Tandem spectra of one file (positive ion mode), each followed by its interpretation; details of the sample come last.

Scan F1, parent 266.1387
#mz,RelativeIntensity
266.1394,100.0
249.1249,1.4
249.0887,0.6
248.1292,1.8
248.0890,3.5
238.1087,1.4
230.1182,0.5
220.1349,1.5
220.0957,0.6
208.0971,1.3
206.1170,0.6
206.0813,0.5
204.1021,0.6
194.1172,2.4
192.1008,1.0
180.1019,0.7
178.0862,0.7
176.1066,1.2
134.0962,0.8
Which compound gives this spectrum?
Composition C14H20NO4+; not identified further. Retention time: 1.1 min.
Peaks:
  134.0962: C9H12N+ (loss of C5H8O4)
  176.1066: C11H14NO+ (loss of C3H6O3)
  178.0862: C10H12NO2+ (loss of C4H8O2)
  180.1019: C10H14NO2+ (loss of C4H6O2)
  194.1172: C11H16NO2+ (loss of C3H4O2)
  204.1021: C12H14NO2+ (loss of C2H6O2)
  206.0813: C11H12NO3+ (loss of C3H8O)
  206.1170: C12H16NO2+ (loss of C2H4O2)
  208.0971: C11H14NO3+ (loss of C3H6O)
  230.1182: C14H16NO2+ (loss of 2 H2O)
  248.1292: C14H18NO3+ (loss of H2O)
  266.1394: precursor

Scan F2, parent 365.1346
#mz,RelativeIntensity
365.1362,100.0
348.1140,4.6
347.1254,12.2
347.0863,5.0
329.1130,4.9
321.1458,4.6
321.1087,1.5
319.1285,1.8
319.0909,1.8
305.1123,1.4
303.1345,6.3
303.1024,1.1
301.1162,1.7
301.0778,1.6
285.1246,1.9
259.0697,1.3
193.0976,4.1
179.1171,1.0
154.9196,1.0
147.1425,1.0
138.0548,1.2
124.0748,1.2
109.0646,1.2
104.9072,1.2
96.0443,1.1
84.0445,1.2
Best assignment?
Best ion formula, uncertain: C17H21N2O7+. Retention time: 1.0 min.
Peaks:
  84.0445: C4H6NO+
  96.0443: C5H6NO+
  109.0646: C7H9O+
  124.0748: C7H10NO+
  138.0548: C7H8NO2+
  179.1171: C10H15N2O+ (loss of C7H6O6)
  193.0976: C10H13N2O2+ (loss of C7H8O5)
  259.0697: C10H13NO7+•
  285.1246: C16H17N2O3+ (loss of CH4O4)
  301.1162: C13H19NO7+•
  303.1345: C16H19N2O4+ (loss of CH2O3)
  305.1123: C15H17N2O5+ (loss of C2H4O2)
  319.1285: C16H19N2O5+ (loss of CH2O2)
  321.1087: C15H17N2O6+ (loss of C2H4O)
  321.1458: C16H21N2O5+ (loss of CO2)
  329.1130: C17H17N2O5+ (loss of 2 H2O)
  347.1254: C17H19N2O6+ (loss of H2O)
  365.1362: precursor

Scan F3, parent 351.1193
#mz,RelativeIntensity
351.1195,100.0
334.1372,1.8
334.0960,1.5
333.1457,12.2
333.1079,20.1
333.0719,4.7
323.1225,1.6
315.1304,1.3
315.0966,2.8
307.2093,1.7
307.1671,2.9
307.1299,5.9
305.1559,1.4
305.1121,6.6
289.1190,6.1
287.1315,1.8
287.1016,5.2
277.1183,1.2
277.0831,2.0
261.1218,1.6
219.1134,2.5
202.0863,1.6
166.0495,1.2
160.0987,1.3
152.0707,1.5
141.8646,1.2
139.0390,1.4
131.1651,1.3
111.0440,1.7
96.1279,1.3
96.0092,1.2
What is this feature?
Losses from the precursor: H2O to 333.1079, CO2 to 307.1299. By mass alone: 152.0707 C8H10NO2+, 139.0390 C7H7O3+, 111.0440 C6H7O2+. Retention time: 1.0 min.

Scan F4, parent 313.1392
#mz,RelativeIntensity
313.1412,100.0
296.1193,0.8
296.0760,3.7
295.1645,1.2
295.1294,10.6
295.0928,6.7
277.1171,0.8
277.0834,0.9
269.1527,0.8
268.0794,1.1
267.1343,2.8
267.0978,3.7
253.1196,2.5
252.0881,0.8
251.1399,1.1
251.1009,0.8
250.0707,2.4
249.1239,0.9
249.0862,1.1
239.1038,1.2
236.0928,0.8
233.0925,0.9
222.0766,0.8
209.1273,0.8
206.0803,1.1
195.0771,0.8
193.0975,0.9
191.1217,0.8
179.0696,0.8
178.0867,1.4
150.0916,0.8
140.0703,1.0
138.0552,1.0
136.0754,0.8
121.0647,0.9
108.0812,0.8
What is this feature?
Best ion formula, uncertain: C14H21N2O6+. Retention time: 1.0 min.
Peaks:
  108.0812: C7H10N+
  121.0647: C8H9O+ (loss of C6H12N2O5)
  136.0754: C8H10NO+ (loss of C6H11NO5)
  138.0552: C7H8NO2+ (loss of C7H13NO4)
  140.0703: C7H10NO2+ (loss of C7H11NO4)
  150.0916: C9H12NO+ (loss of C5H9NO5)
  178.0867: C10H12NO2+ (loss of C4H9NO4)
  179.0696: C10H11O3+ (loss of C4H10N2O3)
  193.0975: C10H13N2O2+ (loss of C4H8O4)
  195.0771: C9H11N2O3+ (loss of C5H10O3)
  206.0803: C11H12NO3+ (loss of C3H9NO3)
  222.0766: C11H12NO4+ (loss of C3H9NO2)
  233.0925: C12H13N2O3+ (loss of C2H8O3)
  236.0928: C12H14NO4+ (loss of C2H7NO2)
  249.0862: C12H13N2O4+ (loss of C2H8O2)
  249.1239: C13H17N2O3+ (loss of CH2O2 + H2O)
  250.0707: C12H12NO5+ (loss of C2H9NO)
  251.1399: C13H19N2O3+ (loss of CH2O3)
  267.0978: C12H15N2O5+ (loss of C2H6O)
  267.1343: C13H19N2O4+ (loss of CH2O2)
  277.1171: C14H17N2O4+ (loss of 2 H2O)
  295.1294: C14H19N2O5+ (loss of H2O)
  313.1412: precursor

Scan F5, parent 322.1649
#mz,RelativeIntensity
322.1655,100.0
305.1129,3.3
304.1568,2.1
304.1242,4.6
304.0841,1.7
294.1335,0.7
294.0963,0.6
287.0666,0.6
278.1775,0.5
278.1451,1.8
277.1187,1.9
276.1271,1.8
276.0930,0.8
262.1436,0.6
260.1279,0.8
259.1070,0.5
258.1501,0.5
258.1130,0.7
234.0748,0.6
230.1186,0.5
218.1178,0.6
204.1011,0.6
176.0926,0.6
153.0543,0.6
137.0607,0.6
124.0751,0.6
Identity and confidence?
Best ion formula, uncertain: C17H24NO5+. This scan alone may not settle the call. Retention time: 1.2 min.

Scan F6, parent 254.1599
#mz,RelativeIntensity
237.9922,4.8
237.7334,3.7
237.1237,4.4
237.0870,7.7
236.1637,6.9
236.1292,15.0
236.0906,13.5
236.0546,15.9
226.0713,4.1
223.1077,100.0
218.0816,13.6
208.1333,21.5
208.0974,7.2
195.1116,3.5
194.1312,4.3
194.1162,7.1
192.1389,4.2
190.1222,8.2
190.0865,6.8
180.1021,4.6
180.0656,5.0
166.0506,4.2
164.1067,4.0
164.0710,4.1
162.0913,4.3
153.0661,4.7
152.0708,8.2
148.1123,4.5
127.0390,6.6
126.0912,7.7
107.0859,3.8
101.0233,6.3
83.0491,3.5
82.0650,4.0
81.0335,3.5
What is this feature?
Best ion formula, uncertain: C10H24NO6+. The call may need more than this one scan. Retention time: 0.9 min.

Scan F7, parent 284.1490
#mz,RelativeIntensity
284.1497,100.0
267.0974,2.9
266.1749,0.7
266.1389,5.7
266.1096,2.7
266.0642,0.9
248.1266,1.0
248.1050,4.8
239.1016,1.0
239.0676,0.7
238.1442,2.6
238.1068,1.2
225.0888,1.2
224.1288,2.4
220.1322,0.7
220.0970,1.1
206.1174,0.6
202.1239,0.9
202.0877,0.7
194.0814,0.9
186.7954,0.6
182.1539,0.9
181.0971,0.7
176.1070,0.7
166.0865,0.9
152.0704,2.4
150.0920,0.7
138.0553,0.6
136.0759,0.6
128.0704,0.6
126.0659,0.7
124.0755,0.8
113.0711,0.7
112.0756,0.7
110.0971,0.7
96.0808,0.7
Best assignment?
Composition C14H22NO5+; not identified further. This scan alone may not settle the call. Retention time: 1.1 min.
Peaks:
  96.0808: C6H10N+ (loss of C8H12O5)
  110.0971: C7H12N+ (loss of C7H10O5)
  112.0756: C6H10NO+ (loss of C8H12O4)
  124.0755: C7H10NO+ (loss of C7H12O4)
  128.0704: C6H10NO2+ (loss of C8H12O3)
  136.0759: C8H10NO+ (loss of C6H12O4)
  138.0553: C7H8NO2+ (loss of C7H14O3)
  150.0920: C9H12NO+ (loss of C5H10O4)
  152.0704: C8H10NO2+ (loss of C6H12O3)
  166.0865: C9H12NO2+ (loss of C5H10O3)
  176.1070: C11H14NO+ (loss of C3H8O4)
  182.1539: C11H20NO+ (loss of C3H2O4)
  194.0814: C10H12NO3+ (loss of C4H10O2)
  206.1174: C12H16NO2+ (loss of C2H6O3)
  220.0970: C12H14NO3+ (loss of C2H8O2)
  220.1322: C13H18NO2+ (loss of CH2O2 + H2O)
  224.1288: C12H18NO3+ (loss of C2H4O2)
  238.1068: C12H16NO4+ (loss of C2H6O)
  238.1442: C13H20NO3+ (loss of CH2O2)
  248.1050: C14H16O4+•
  266.1389: C14H20NO4+ (loss of H2O)
  284.1497: precursor

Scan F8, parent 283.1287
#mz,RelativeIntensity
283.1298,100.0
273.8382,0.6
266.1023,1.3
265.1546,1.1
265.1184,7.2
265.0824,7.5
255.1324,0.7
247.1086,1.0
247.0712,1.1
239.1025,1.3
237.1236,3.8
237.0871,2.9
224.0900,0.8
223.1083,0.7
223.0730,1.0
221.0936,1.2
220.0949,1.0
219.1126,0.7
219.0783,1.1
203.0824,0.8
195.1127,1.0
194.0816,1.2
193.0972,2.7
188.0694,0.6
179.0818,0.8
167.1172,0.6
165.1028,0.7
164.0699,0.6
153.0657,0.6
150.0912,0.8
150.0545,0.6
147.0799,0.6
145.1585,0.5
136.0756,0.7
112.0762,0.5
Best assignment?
Best ion formula, uncertain: C13H19N2O5+. Retention time: 1.0 min.
Peaks:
  112.0762: C6H10NO+ (loss of C7H9NO4)
  136.0756: C8H10NO+ (loss of C5H9NO4)
  147.0799: C10H11O+ (loss of C3H8N2O4)
  150.0545: C8H8NO2+ (loss of C5H11NO3)
  150.0912: C9H12NO+ (loss of C4H7NO4)
  153.0657: C7H9N2O2+ (loss of C6H10O3)
  164.0699: C9H10NO2+ (loss of C4H9NO3)
  165.1028: C9H13N2O+ (loss of C4H6O4)
  167.1172: C9H15N2O+ (loss of C4H4O4)
  179.0818: C9H11N2O2+ (loss of C4H8O3)
  193.0972: C10H13N2O2+ (loss of C3H6O3)
  194.0816: C10H12NO3+ (loss of C3H7NO2)
  195.1127: C10H15N2O2+ (loss of C3H4O3)
  203.0824: C11H11N2O2+ (loss of C2H8O3)
  219.1126: C12H15N2O2+ (loss of CH2O2 + H2O)
  223.1083: C11H15N2O3+ (loss of C2H4O2)
  237.0871: C11H13N2O4+ (loss of C2H6O)
  237.1236: C12H17N2O3+ (loss of CH2O2)
  239.1025: C11H15N2O4+ (loss of C2H4O)
  247.1086: C13H15N2O3+ (loss of 2 H2O)
  265.1184: C13H17N2O4+ (loss of H2O)
  266.1023: C13H16NO5+ (loss of NH3)
  283.1298: precursor

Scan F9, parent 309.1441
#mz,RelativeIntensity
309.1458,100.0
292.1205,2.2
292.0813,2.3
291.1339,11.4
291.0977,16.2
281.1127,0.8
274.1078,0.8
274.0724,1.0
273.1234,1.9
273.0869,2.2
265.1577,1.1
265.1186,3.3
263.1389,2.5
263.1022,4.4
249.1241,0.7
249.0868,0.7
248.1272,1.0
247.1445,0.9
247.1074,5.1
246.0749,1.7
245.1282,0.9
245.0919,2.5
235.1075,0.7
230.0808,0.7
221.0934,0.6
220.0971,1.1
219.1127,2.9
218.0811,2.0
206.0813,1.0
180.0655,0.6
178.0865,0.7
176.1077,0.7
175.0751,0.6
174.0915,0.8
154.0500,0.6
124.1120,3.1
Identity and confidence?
Composition C15H21N2O5+; not identified further. Retention time: 1.2 min.
Peaks:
  124.1120: C8H14N+ (loss of C7H7NO5)
  174.0915: C11H12NO+ (loss of C4H9NO4)
  176.1077: C11H14NO+ (loss of C4H7NO4)
  178.0865: C10H12NO2+ (loss of C5H9NO3)
  206.0813: C11H12NO3+ (loss of C4H9NO2)
  218.0811: C12H12NO3+ (loss of C3H9NO2)
  219.1127: C12H15N2O2+ (loss of C3H6O3)
  220.0971: C12H14NO3+ (loss of C3H7NO2)
  230.0808: C13H12NO3+ (loss of C2H9NO2)
  235.1075: C12H15N2O3+ (loss of C3H6O2)
  245.0919: C13H13N2O3+ (loss of C2H8O2)
  245.1282: C14H17N2O2+ (loss of CH2O2 + H2O)
  247.1074: C13H15N2O3+ (loss of C2H6O2)
  247.1445: C14H19N2O2+ (loss of CH2O3)
  248.1272: C14H18NO3+ (loss of CH3NO2)
  249.0868: C12H13N2O4+ (loss of C3H8O)
  249.1241: C13H17N2O3+ (loss of C2H4O2)
  263.1022: C13H15N2O4+ (loss of C2H6O)
  263.1389: C14H19N2O3+ (loss of CH2O2)
  265.1186: C13H17N2O4+ (loss of C2H4O)
  273.1234: C15H17N2O3+ (loss of 2 H2O)
  274.1078: C15H16NO4+ (loss of H2O + NH3)
  281.1127: C13H17N2O5+ (loss of C2H4)
  291.1339: C15H19N2O4+ (loss of H2O)
  309.1458: precursor

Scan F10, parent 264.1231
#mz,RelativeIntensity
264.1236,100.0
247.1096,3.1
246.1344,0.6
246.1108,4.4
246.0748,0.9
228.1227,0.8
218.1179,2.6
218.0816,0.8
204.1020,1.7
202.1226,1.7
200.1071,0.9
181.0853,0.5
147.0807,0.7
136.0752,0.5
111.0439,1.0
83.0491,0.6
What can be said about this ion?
Best ion formula, uncertain: C14H18NO4+. Retention time: 0.9 min.
Peaks:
  83.0491: C5H7O+ (loss of C9H11NO3)
  111.0439: C6H7O2+ (loss of C8H11NO2)
  136.0752: C8H10NO+ (loss of C6H8O3)
  147.0807: C10H11O+ (loss of C4H7NO3)
  181.0853: C10H13O3+ (loss of C4H5NO)
  200.1071: C13H14NO+ (loss of CH2O2 + H2O)
  202.1226: C13H16NO+ (loss of CH2O3)
  204.1020: C12H14NO2+ (loss of C2H4O2)
  218.0816: C12H12NO3+ (loss of C2H6O)
  218.1179: C13H16NO2+ (loss of CH2O2)
  264.1236: precursor

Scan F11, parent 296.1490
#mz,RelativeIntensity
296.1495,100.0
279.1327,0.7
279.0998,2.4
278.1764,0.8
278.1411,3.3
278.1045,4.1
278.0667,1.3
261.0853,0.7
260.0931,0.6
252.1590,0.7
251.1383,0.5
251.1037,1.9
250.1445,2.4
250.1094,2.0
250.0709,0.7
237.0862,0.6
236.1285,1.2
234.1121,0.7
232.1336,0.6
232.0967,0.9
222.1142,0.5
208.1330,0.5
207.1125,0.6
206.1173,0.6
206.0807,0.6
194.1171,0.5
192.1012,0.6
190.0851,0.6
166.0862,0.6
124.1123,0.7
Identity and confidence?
Best ion formula, uncertain: C15H22NO5+. This ion alone may not settle the call. Retention time: 1.2 min.

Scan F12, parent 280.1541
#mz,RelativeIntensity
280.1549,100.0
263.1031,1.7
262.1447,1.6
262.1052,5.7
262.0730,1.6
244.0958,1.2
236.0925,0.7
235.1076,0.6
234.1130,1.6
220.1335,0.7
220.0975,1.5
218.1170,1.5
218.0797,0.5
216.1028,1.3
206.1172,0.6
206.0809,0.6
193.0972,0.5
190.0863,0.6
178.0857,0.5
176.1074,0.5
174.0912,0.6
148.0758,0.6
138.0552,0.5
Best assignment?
Composition C15H22NO4+; not identified further. Retention time: 1.2 min.
Peaks:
  138.0552: C7H8NO2+ (loss of C8H14O2)
  148.0758: C9H10NO+ (loss of C6H12O3)
  174.0912: C11H12NO+ (loss of C4H10O3)
  176.1074: C11H14NO+ (loss of C4H8O3)
  178.0857: C10H12NO2+ (loss of C5H10O2)
  190.0863: C11H12NO2+ (loss of C4H10O2)
  206.0809: C11H12NO3+ (loss of C4H10O)
  206.1172: C12H16NO2+ (loss of C3H6O2)
  216.1028: C13H14NO2+ (loss of C2H8O2)
  218.1170: C13H16NO2+ (loss of C2H6O2)
  220.0975: C12H14NO3+ (loss of C3H8O)
  220.1335: C13H18NO2+ (loss of C2H4O2)
  234.1130: C13H16NO3+ (loss of C2H6O)
  236.0925: C12H14NO4+ (loss of C3H8)
  262.1447: C15H20NO3+ (loss of H2O)
  280.1549: precursor

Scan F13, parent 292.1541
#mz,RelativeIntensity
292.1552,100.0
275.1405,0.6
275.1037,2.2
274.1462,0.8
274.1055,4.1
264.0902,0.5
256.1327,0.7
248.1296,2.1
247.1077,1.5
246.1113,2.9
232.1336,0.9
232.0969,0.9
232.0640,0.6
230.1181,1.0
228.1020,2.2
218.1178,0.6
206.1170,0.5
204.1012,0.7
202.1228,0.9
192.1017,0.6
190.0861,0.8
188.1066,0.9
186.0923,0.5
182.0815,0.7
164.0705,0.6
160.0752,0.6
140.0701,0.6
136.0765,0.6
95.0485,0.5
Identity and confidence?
Composition C16H22NO4+; not identified further. Retention time: 1.2 min.

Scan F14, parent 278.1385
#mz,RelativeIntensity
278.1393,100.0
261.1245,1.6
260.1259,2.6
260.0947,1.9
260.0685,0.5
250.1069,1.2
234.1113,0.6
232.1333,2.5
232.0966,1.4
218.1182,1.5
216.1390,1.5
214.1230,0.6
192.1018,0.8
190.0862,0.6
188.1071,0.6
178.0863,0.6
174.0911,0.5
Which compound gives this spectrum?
Likely formula C15H19NO4 ([M+H]+, ion C15H20NO4+). Retention time: 1.2 min.
Peaks:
  174.0911: C11H12NO+ (loss of C4H8O3)
  178.0863: C10H12NO2+ (loss of C5H8O2)
  188.1071: C12H14NO+ (loss of C3H6O3)
  190.0862: C11H12NO2+ (loss of C4H8O2)
  192.1018: C11H14NO2+ (loss of C4H6O2)
  214.1230: C14H16NO+ (loss of CH2O2 + H2O)
  216.1390: C14H18NO+ (loss of CH2O3)
  218.1182: C13H16NO2+ (loss of C2H4O2)
  232.0966: C13H14NO3+ (loss of C2H6O)
  232.1333: C14H18NO2+ (loss of CH2O2)
  250.1069: C13H16NO4+ (loss of C2H4)
  278.1393: precursor

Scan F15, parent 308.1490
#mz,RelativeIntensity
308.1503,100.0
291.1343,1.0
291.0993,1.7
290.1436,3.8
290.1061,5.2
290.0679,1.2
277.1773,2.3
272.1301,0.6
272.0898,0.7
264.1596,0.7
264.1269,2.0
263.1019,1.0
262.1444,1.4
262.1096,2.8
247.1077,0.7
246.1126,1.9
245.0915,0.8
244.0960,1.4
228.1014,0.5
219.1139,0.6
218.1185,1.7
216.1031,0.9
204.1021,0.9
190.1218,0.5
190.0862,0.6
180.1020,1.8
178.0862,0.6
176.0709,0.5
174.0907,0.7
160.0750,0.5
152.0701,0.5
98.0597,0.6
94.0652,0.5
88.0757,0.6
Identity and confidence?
Best ion formula, uncertain: C16H22NO5+. Retention time: 1.1 min.

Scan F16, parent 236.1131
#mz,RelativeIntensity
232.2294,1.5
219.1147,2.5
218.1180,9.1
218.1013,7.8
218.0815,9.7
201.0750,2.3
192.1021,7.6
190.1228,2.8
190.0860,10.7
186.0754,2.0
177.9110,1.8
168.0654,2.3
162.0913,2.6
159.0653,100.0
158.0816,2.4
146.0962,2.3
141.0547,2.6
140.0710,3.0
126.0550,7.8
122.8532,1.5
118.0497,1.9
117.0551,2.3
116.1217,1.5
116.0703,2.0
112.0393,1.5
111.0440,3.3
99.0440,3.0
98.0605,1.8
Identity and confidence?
[M+NH4]+ of C9H14O6, probably triacetin, CC(=O)OCC(COC(C)=O)OC(C)=O. Retention time: 0.9 min.
Peaks:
  159.0653: C7H11O4+ (loss of C2H7NO2)
  218.1013: C9H16NO5+ (loss of H2O)
Candidates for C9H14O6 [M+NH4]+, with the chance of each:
  triacetin, CC(=O)OCC(COC(C)=O)OC(C)=O, p=79%
  1,1-diacetyloxypropan-2-yl acetate, CC(=O)OC(C)C(OC(C)=O)OC(C)=O, p=4%
  not listed, p=17%

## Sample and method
Source given for the study: environmental samples
Instrument: Q Exactive
Preparation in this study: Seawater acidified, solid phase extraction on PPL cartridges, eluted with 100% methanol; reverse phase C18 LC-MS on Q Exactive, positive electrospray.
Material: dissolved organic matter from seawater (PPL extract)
Extract: solid phase extraction (PPL), methanol
Method: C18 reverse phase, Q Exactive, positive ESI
Title: Lab ETNP 2017 and 2018
